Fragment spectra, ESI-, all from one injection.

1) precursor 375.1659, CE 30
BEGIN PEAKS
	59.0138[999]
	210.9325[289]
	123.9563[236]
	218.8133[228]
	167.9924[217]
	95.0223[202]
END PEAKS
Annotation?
Tentative composition C17H27O9-. A better scan would help confirm this. The spectrum may be mixed. RT 26.3 min.

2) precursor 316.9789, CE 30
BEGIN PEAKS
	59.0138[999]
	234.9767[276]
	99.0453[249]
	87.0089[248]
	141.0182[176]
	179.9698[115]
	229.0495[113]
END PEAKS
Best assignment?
Probably not a sample metabolite as such: salt cluster ion, C2H11O9Na6-. The spectrum may be mixed. RT 26.3 min.

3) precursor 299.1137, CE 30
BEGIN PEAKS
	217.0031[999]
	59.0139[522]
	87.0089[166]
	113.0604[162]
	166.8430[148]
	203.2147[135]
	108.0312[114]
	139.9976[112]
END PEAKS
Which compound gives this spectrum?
Tentative composition C14H19O7-. This ion alone may not settle the call. The spectrum may be mixed. RT 26.3 min.

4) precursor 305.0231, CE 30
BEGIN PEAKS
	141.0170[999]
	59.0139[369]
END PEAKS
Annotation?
Probably not a sample metabolite as such: salt cluster ion, C8H12O8Na3-. RT 26.3 min.

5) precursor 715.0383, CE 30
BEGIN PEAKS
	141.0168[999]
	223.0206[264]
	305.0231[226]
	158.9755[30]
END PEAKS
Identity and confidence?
Probably not a sample metabolite as such: salt cluster ion, C18H27O18Na8-. RT 26.3 min.

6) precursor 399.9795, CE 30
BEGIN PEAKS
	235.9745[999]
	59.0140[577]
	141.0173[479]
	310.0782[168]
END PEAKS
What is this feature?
Probably not a sample metabolite as such: salt cluster ion, C8H14NO10PNa2K-. RT 26.3 min.

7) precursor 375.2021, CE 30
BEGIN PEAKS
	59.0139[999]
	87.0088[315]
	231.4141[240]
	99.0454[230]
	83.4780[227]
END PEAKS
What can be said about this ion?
Composition C18H31O8-; not identified further. The spectrum may be mixed. RT 26.3 min.
Peak assignments: 59.0139 C2H3O2-; 87.0088 C3H3O3-; 99.0454 C5H7O2-

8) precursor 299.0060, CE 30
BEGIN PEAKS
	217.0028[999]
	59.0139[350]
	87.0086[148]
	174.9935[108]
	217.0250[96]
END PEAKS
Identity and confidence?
Ranked ion formulas (unconfirmed): C9H4FN4O7- (76% of fragment height). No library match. The spectrum may be mixed. RT 26.3 min.

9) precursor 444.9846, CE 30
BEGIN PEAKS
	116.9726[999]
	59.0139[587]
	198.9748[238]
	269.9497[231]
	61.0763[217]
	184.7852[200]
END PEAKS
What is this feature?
Likely inorganic or metal-containing ion. The spectrum may be mixed. RT 26.3 min.

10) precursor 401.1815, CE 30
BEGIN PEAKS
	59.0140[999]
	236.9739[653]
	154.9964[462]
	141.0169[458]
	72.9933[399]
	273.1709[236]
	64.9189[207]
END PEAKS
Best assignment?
Tentative composition C19H29O9-. A better scan would help confirm this. Some main peaks are unassigned, so the spectrum may be mixed. The spectrum may be mixed. RT 26.3 min.

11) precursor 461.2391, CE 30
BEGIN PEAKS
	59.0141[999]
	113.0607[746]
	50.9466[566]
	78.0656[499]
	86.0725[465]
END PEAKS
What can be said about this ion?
Tentative composition C22H37O10-. The spectrum may be mixed. RT 26.3 min.
Peak assignments: 59.0141 C2H3O2-; 113.0607 C6H9O2-

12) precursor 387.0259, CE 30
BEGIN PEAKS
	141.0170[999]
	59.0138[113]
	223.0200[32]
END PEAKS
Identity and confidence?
Probably not a sample metabolite as such: salt cluster ion, C10H15O10Na4-. RT 26.3 min.

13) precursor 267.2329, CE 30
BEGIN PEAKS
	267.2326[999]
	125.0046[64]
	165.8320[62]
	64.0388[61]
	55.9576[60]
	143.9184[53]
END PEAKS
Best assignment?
Tentative composition C17H31O2-. A better scan would help confirm this. RT 26.3 min.

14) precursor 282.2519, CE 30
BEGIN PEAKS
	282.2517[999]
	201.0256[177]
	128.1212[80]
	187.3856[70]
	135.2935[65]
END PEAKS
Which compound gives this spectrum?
Tentative composition C18H33O2-. The selected precursor is its M+1 isotope peak. RT 26.3 min.

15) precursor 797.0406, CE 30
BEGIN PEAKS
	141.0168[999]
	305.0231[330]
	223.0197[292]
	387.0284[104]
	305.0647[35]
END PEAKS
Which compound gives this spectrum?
Probably not a sample metabolite as such: salt cluster ion, C20H30O20Na9-. RT 26.3 min.

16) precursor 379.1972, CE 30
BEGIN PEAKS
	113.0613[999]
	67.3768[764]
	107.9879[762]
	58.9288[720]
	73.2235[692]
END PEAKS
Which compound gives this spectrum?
Tentative composition C17H31O9-. A better scan would help confirm this. Some main peaks are unassigned, so the spectrum may be mixed. RT 26.4 min.

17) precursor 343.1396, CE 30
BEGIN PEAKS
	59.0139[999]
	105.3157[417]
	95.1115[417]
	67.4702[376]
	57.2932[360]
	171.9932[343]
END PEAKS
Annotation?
Tentative composition C16H23O8-. A better scan would help confirm this. Some main peaks are unassigned, so the spectrum may be mixed. The spectrum may be mixed. RT 26.4 min.

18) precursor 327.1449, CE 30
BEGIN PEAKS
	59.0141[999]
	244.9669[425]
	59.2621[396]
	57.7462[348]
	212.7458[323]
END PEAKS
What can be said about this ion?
Tentative composition C16H23O7-. A better scan would help confirm this. Some main peaks are unassigned, so the spectrum may be mixed. The spectrum may be mixed. RT 26.4 min.

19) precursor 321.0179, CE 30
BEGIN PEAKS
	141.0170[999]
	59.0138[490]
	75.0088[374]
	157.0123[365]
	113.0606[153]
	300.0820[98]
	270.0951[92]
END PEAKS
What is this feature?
No confident formula. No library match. The spectrum may be mixed. RT 26.4 min.

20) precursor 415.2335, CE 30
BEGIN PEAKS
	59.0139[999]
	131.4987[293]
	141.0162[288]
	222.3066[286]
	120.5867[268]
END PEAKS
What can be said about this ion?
Composition C21H35O8-; not identified further. A better scan would help confirm this. Some main peaks are unassigned, so the spectrum may be mixed. The spectrum may be mixed. RT 26.4 min.

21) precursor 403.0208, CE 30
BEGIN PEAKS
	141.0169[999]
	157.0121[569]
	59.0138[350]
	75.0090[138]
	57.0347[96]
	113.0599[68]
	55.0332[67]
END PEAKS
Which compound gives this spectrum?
No confident formula. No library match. The spectrum may be mixed. RT 26.4 min.

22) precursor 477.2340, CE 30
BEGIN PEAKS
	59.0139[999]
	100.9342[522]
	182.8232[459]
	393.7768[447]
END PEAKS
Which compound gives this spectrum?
Tentative composition C22H37O11-. A better scan would help confirm this. Some main peaks are unassigned, so the spectrum may be mixed. The spectrum may be mixed. RT 26.4 min.

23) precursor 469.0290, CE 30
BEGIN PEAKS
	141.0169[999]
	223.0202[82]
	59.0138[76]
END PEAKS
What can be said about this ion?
Probably not a sample metabolite as such: salt cluster ion, C12H18O12Na5-. RT 26.4 min.

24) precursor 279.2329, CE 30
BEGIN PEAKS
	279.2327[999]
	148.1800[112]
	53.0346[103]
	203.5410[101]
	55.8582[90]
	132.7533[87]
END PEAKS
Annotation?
Composition C18H31O2-; not identified further. A better scan would help confirm this. RT 26.4 min.

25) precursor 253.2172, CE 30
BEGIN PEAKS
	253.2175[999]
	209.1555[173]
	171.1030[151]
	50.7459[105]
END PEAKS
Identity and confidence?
Probably FA 16:1, C16H30O2, as [M-H]-. RT 26.4 min.

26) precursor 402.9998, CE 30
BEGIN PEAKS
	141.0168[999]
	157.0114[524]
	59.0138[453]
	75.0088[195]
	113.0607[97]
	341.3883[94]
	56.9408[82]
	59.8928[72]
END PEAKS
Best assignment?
Probably not a sample metabolite as such: salt cluster ion, C10H15O10Na3K-. The spectrum may be mixed. RT 26.4 min.

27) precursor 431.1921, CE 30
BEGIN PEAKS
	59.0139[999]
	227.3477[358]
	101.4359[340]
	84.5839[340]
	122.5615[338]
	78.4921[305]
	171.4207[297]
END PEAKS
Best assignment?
Tentative composition C20H31O10-. A better scan would help confirm this. Some main peaks are unassigned, so the spectrum may be mixed. The spectrum may be mixed. RT 26.4 min.

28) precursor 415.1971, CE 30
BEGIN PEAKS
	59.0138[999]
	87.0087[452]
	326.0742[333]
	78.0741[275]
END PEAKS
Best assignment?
Composition C20H31O9-; not identified further. A better scan would help confirm this. The spectrum may be mixed. RT 26.4 min.
Peak assignments: 59.0138 C2H3O2-; 87.0087 C3H3O3-

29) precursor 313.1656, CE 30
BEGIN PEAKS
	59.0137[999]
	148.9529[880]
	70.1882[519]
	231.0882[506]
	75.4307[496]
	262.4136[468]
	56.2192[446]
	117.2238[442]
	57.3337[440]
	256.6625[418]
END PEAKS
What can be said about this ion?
Tentative composition C16H25O6-. Some main peaks are unassigned, so the spectrum may be mixed. The spectrum may be mixed. RT 26.4 min.

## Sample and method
Organism: Caenorhabditis elegans
Acquired on: Thermo Orbitrap ID-X Tribrid
Preparation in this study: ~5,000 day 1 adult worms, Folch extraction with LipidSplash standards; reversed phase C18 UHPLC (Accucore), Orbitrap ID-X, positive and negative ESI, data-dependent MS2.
Material: whole worms (day 1 adults)
Method: negative mode lipidomics, C18
Medium: NGM plates with OP50, 51 mM NaCl
Time: day 1 adult
Genotype: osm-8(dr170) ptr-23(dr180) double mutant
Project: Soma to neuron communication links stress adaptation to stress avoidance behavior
